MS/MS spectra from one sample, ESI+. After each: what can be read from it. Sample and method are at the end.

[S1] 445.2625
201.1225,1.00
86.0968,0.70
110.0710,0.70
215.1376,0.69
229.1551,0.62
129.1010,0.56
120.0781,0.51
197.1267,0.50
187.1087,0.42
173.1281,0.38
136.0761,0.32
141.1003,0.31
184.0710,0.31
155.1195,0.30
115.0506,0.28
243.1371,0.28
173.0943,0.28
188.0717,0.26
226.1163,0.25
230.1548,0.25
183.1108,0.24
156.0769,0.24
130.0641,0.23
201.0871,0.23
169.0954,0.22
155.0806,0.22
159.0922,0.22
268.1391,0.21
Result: Low-mass fragments fit 173.1281 C8H17N2O2+, 155.0806 C7H11N2O2+, 110.0710 C5H8N3+. No formula scored well. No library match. Observed at 194 s.

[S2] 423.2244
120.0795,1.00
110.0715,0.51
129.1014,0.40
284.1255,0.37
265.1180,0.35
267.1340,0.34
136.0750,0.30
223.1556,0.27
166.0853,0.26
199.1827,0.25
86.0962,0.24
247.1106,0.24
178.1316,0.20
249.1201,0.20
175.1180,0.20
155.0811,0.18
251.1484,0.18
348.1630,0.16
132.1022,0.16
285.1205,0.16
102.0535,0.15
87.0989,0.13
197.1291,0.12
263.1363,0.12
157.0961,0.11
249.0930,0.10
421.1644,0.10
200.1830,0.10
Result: Ion formula probably C20H31N4O6+. This scan alone may not settle the call. Observed at 195 s.
Annotated peaks: 86.0962 C5H12N+; 110.0715 C5H8N3+; 120.0795 C8H10N+; 129.1014 C6H13N2O+; 132.1022 C6H14NO2+; 136.0750 C8H10NO+; 155.0811 C7H11N2O2+; 157.0961 C7H13N2O2+; 166.0853 C9H12NO2+; 175.1180 C6H15N4O2+; 247.1106 C18H15O+; 251.1484 C11H23O6+; 265.1180 C13H17N2O4+; 267.1340 C13H19N2O4+; 284.1255 C14H20O6+•; 285.1205 C13H19NO6+•

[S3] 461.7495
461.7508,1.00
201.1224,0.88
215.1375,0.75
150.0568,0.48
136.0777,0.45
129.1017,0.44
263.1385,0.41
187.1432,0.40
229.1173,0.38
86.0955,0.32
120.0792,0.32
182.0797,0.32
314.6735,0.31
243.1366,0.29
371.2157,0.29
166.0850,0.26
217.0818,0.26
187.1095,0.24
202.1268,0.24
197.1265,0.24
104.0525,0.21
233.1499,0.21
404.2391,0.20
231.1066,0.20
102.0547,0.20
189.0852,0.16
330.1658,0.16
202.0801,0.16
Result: Low-mass fragments fit 129.1017 C6H13N2O+, 102.0547 C4H8NO2+. No formula scored well. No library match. Observed at 196 s.

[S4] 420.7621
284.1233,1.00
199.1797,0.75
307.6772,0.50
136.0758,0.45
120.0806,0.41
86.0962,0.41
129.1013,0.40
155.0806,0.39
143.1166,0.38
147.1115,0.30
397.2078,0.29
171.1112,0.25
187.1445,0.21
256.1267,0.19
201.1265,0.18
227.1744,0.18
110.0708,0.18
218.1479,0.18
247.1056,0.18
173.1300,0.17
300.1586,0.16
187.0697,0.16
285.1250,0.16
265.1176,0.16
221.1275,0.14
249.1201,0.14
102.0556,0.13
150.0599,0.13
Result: Low-mass fragments fit 155.0806 C7H11N2O2+, 136.0758 C8H10NO+, 120.0806 C8H10N+, 110.0708 C5H8N3+, 86.0962 C5H12N+. No formula scored well. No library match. Observed at 197 s.

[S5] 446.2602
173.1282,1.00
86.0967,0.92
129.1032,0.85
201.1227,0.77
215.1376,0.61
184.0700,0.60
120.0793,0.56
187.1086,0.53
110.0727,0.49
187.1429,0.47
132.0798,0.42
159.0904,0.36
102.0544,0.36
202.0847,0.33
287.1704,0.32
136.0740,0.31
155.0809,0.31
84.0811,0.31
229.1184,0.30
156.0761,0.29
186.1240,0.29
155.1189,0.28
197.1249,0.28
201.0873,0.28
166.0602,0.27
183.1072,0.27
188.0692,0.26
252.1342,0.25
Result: Low-mass fragments fit 173.1282 C8H17N2O2+, 166.0602 C7H8N3O2+, 156.0761 C6H10N3O2+, 155.0809 C7H11N2O2+, 132.0798 C9H10N+, 102.0544 C4H8NO2+, 86.0967 C5H12N+, 84.0811 C5H10N+. No formula scored well. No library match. Observed at 197 s.

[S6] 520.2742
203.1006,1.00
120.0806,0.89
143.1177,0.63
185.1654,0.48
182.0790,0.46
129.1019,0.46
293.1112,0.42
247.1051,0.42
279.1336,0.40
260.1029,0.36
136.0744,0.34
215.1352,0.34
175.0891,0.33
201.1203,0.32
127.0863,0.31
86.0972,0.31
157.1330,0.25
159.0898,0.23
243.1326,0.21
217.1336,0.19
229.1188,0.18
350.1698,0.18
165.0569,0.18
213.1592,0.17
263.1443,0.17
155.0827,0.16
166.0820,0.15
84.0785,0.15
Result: Ion formula probably C25H38N5O7+. This scan alone may not settle the call. Observed at 199 s.
Annotated peaks: 120.0806 C8H10N+; 127.0863 C6H11N2O+; 129.1019 C6H13N2O+; 136.0744 C8H10NO+; 143.1177 C7H15N2O+; 157.1330 C8H17N2O+; 165.0569 C12H7N+•; 166.0820 C4H12N3O4+; 182.0790 C7H10N4O2+•; 213.1592 C11H21N2O2+; 217.1336 C13H17N2O+; 243.1326 C11H19N2O4+; 260.1029 C13H14N3O3+; 279.1336 C14H19N2O4+; 293.1112 C12H15N5O4+•; 350.1698 C17H24N3O5+

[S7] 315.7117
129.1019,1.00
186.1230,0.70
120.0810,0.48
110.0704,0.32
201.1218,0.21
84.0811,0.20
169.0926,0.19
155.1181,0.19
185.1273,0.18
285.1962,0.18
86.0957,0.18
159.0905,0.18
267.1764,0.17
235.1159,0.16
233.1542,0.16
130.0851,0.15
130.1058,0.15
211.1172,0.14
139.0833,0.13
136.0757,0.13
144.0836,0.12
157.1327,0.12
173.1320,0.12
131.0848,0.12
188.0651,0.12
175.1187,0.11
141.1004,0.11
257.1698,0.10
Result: Low-mass fragments fit 110.0704 C5H8N3+, 86.0957 C5H12N+, 84.0811 C5H10N+. No formula scored well. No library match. Observed at 200 s.

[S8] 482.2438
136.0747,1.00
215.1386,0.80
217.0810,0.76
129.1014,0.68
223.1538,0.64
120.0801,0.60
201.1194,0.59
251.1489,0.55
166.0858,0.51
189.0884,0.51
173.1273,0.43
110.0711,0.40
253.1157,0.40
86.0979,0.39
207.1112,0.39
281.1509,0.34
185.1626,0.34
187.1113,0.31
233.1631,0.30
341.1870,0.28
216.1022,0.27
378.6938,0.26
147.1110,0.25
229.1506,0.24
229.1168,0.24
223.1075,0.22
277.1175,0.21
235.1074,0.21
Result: Low-mass fragments fit 166.0858 C9H12NO2+, 129.1014 C6H13N2O+, 120.0801 C8H10N+, 110.0711 C5H8N3+. No formula scored well. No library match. Observed at 202 s.

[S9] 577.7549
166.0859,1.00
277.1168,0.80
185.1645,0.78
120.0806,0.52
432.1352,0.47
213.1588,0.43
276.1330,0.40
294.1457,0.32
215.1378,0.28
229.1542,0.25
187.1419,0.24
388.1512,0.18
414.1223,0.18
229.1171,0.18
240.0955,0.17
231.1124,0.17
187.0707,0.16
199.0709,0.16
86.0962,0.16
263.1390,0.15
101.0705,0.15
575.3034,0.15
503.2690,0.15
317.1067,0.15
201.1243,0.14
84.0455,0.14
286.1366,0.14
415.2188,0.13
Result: Low-mass fragments fit 166.0859 C9H12NO2+, 120.0806 C8H10N+, 101.0705 C4H9N2O+, 86.0962 C5H12N+. No formula scored well. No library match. Observed at 202 s.

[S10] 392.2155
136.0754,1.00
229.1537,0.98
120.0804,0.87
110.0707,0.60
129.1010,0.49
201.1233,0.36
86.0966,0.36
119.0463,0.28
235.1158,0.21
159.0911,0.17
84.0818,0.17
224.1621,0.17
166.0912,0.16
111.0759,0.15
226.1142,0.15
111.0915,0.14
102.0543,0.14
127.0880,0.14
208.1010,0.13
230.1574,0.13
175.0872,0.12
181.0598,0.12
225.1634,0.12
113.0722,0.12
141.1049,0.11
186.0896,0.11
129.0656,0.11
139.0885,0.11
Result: Ion formula probably C20H30N3O5+. This scan alone may not settle the call. Observed at 203 s.
Annotated peaks: 86.0966 C5H12N+; 102.0543 C4H8NO2+; 110.0707 C5H8N3+; 111.0915 C6H11N2+; 120.0804 C8H10N+; 129.0656 C5H9N2O2+; 129.1010 C6H13N2O+; 136.0754 C8H10NO+; 159.0911 C10H11N2+; 181.0598 C8H9N2O3+; 201.1233 C9H17N2O3+; 225.1634 C17H21+; 229.1537 C11H21N2O3+

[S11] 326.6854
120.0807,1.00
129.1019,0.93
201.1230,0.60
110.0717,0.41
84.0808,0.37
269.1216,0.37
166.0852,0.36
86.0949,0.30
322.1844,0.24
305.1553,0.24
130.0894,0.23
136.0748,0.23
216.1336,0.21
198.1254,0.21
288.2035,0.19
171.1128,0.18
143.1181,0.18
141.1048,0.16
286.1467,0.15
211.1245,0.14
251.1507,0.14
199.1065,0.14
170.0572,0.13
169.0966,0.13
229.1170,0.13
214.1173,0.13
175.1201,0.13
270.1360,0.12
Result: Low-mass fragments fit 120.0807 C8H10N+, 84.0808 C5H10N+. No formula scored well. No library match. Observed at 204 s.

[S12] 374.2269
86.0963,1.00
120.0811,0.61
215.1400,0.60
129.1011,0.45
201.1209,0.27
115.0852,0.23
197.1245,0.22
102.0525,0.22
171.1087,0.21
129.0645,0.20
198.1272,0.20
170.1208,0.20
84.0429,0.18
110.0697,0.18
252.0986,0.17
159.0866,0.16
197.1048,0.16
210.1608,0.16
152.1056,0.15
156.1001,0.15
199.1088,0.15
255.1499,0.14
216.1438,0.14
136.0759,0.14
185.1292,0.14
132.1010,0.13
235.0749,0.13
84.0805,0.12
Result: The ion is C17H32N3O6+. This scan alone may not settle the call. Observed at 204 s.

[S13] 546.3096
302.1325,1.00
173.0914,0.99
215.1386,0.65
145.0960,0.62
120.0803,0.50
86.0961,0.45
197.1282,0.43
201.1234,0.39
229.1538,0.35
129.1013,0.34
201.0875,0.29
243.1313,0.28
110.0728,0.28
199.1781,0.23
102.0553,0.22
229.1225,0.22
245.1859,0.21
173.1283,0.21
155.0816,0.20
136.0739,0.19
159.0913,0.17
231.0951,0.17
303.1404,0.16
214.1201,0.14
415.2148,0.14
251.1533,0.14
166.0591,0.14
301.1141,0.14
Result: Low-mass fragments fit 173.1283 C8H17N2O2+, 173.0914 C7H13N2O3+, 159.0913 C10H11N2+, 120.0803 C8H10N+, 86.0961 C5H12N+. No formula scored well. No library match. Observed at 204 s.

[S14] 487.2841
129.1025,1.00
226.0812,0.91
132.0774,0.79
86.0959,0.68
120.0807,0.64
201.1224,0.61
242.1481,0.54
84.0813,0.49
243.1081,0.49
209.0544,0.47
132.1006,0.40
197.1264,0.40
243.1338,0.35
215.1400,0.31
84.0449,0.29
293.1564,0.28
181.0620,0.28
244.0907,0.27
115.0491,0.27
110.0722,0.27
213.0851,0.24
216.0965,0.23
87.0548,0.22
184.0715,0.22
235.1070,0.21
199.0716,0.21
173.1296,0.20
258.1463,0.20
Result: Ion formula probably C21H39N6O7+. Observed at 205 s.
Annotated peaks: 84.0449 C4H6NO+; 84.0813 C5H10N+; 86.0959 C5H12N+; 87.0548 C3H7N2O+; 115.0491 C4H7N2O2+; 120.0807 C8H10N+; 129.1025 C6H13N2O+; 132.1006 C6H14NO2+; 181.0620 C11H7N3+•; 197.1264 C8H15N5O+•; 201.1224 C9H17N2O3+; 209.0544 C9H9N2O4+; 213.0851 C7H11N5O3+•; 216.0965 C8H14N3O4+; 226.0812 C9H12N3O4+; 235.1070 C12H15N2O3+; 242.1481 C9H18N6O2+•; 243.1081 C9H15N4O4+; 244.0907 C7H12N6O4+•; 293.1564 C9H21N6O5+

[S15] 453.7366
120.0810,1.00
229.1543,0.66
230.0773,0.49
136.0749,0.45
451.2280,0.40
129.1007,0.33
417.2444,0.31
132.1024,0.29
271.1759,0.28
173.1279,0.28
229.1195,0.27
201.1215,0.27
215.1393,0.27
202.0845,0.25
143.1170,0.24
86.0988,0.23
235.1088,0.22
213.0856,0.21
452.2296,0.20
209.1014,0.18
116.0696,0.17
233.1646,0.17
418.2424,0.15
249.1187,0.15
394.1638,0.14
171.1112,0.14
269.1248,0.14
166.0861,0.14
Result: Low-mass fragments fit 173.1279 C8H17N2O2+, 166.0861 C9H12NO2+, 143.1170 C7H15N2O+, 136.0749 C8H10NO+. No formula scored well. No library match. Observed at 205 s.

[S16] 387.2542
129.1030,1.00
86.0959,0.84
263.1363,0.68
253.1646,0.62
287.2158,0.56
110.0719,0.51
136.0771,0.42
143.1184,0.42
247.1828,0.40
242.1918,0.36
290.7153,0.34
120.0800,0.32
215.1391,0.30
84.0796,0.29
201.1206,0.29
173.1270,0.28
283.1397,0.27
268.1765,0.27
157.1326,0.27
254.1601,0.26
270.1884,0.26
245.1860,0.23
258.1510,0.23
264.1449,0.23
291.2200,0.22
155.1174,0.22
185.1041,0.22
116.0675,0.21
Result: Low-mass fragments fit 157.1326 C8H17N2O+, 155.1174 C8H15N2O+, 120.0800 C8H10N+, 86.0959 C5H12N+. No formula scored well. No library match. Observed at 206 s.

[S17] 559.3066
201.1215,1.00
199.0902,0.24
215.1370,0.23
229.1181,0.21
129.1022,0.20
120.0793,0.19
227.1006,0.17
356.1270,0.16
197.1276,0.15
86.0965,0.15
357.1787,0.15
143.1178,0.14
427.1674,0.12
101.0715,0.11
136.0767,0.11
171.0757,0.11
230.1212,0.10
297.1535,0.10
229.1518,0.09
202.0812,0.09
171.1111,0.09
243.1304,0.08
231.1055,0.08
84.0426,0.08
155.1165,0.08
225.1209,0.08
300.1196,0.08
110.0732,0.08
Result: Ion formula probably C24H43N6O9+. This scan alone may not settle the call. Observed at 206 s.
Annotated peaks: 86.0965 C5H12N+; 101.0715 C4H9N2O+; 129.1022 C6H13N2O+; 143.1178 C7H15N2O+; 171.0757 C7H11N2O3+; 197.1276 C10H17N2O2+; 202.0812 C7H12N3O4+; 227.1006 C8H13N5O3+•; 297.1535 C12H25O8+; 427.1674 C17H25N5O8+•

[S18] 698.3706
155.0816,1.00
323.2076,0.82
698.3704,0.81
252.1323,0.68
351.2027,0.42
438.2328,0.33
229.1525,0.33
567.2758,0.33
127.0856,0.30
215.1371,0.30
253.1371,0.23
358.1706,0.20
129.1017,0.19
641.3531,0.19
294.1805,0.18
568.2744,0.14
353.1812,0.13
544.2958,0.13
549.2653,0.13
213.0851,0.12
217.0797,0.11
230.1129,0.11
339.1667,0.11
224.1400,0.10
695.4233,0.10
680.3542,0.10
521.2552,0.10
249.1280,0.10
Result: C31H52N7O11+; most likely C31H51N7O11 as [M+H]+. No structure assigned. Observed at 206 s.
Annotated peaks: 127.0856 C6H11N2O+; 129.1017 C6H13N2O+; 155.0816 C7H11N2O2+; 213.0851 C7H11N5O3+•; 217.0797 C6H11N5O4+•; 224.1400 C13H20O3+•; 230.1129 C9H16N3O4+; 252.1323 C10H16N6O2+•; 294.1805 C15H24N3O3+; 323.2076 C16H27N4O3+; 339.1667 C17H25NO6+•; 353.1812 C16H25N4O5+; 521.2552 C20H37N6O10+; 544.2958 C24H42N5O9+; 549.2653 C25H37N6O8+; 567.2758 C25H39N6O9+; 698.3704 C31H52N7O11+ precursor

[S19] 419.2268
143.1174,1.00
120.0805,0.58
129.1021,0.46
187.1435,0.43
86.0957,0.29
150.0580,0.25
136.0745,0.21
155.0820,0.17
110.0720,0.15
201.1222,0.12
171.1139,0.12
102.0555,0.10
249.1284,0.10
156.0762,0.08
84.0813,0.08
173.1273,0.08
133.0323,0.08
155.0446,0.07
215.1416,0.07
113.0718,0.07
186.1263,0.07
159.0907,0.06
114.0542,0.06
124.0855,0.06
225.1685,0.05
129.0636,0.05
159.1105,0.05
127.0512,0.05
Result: Low-mass fragments fit 156.0762 C6H10N3O2+, 155.0446 C6H7N2O3+, 143.1174 C7H15N2O+, 129.1021 C6H13N2O+, 120.0805 C8H10N+, 114.0542 C5H8NO2+, 86.0957 C5H12N+. No formula scored well. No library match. Observed at 206 s.

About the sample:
Organism or sample type: Homo sapiens
Acquired on: maXis
Clinical group: cystic fibrosis
Material: sputum
Method: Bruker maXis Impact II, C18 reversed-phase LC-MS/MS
Extract: ethyl acetate and methanol
Title: Longitudinal CF Sputum Samples
